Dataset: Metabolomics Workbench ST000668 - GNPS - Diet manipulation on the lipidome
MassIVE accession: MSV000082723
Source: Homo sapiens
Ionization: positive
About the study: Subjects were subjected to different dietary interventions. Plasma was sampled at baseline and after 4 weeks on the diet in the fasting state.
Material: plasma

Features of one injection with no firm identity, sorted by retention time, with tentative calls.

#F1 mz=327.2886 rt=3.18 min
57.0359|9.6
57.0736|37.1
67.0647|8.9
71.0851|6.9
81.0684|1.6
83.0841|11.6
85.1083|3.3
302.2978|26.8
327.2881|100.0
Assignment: Ion formula probably C20H39O3+. A better scan would help confirm this.

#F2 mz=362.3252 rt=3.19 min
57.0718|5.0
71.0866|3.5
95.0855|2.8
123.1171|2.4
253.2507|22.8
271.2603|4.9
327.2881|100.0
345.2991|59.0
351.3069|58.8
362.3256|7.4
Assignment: Likely the lipid MG 17:0 (C20H40O4, [M+NH4]+).
Peak formulas, by exact mass: 253.2507 C17H33O+; 327.2881 C20H39O3+ loss of H2O + NH3; 345.2991 C20H41O4+ loss of NH3; 362.3256 C20H44NO4+ (precursor)

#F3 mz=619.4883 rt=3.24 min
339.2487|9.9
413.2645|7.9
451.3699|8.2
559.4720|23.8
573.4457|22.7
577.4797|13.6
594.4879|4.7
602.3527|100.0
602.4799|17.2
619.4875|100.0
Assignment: Ion formula probably C36H68NaO6+. Another ion of the same compound would help confirm this.
